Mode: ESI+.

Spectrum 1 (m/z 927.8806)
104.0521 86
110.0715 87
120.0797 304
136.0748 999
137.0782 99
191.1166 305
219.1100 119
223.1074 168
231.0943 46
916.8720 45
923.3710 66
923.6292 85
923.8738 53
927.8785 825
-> Fragments with one fitting formula: 136.0748 C8H10NO+, 120.0797 C8H10N+. Possible markers: 136.0748 (tyrosine immonium), 120.0797 (phenylalanine immonium). No formula scored well. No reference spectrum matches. Observed at 190 s.

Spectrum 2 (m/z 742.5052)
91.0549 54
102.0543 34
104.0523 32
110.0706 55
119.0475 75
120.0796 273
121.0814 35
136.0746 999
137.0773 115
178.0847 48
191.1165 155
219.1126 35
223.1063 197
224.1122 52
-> Fragments with one fitting formula: 136.0746 C8H10NO+, 120.0796 C8H10N+, 110.0706 C5H8N3+. Possible markers: 136.0746 (tyrosine immonium), 120.0796 (phenylalanine immonium). No formula scored well. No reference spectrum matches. Observed at 190 s.

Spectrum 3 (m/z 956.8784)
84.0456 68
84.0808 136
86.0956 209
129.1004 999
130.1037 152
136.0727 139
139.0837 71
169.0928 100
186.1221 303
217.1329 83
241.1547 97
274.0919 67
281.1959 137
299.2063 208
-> Fragments with one fitting formula: 86.0956 C5H12N+, 84.0808 C5H10N+. Possible markers: 86.0956 (leucine or isoleucine immonium). No formula scored well. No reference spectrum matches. Observed at 209 s.

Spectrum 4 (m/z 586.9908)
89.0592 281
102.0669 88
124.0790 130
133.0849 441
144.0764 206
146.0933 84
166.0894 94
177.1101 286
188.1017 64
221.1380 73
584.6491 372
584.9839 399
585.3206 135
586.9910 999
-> Fragments with one fitting formula: 89.0592 C4H9O2+. Possible markers: 89.0592 (polyethylene glycol unit). No formula scored well. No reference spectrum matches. Observed at 258 s.

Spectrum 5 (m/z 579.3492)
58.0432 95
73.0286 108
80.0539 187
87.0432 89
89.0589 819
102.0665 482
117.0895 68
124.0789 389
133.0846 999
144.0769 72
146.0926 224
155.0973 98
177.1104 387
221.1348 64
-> Fragments with one fitting formula: 89.0589 C4H9O2+, 87.0432 C4H7O2+. Possible markers: 89.0589 (polyethylene glycol unit). No formula scored well. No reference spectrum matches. Observed at 259 s.

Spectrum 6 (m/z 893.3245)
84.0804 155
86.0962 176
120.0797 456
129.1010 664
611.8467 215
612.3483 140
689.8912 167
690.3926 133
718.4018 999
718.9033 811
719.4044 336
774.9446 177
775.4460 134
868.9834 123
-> Fragments with one fitting formula: 129.1010 C6H13N2O+, 120.0797 C8H10N+, 86.0962 C5H12N+, 84.0804 C5H10N+. Possible markers: 120.0797 (phenylalanine immonium), 86.0962 (leucine or isoleucine immonium), 84.0804 (lysine or pipecolate immonium). No formula scored well. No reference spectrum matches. Observed at 260 s.

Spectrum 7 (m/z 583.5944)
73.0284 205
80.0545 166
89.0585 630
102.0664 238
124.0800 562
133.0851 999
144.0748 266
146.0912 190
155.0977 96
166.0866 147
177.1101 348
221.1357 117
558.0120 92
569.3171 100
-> Fragments with one fitting formula: 146.0912 C5H12N3O2+, 89.0585 C4H9O2+, 73.0284 C3H5O2+. Possible markers: 89.0585 (polyethylene glycol unit). No formula scored well. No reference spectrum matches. Observed at 272 s.

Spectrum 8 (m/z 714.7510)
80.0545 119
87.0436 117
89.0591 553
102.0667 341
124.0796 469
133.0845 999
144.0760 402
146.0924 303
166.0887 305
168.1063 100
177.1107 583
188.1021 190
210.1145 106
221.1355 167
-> Fragments with one fitting formula: 144.0760 C5H10N3O2+, 89.0591 C4H9O2+, 87.0436 C4H7O2+. Possible markers: 89.0591 (polyethylene glycol unit). No formula scored well. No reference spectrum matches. Observed at 295 s.

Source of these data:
Source: Homo sapiens
MS platform: impact
Sample: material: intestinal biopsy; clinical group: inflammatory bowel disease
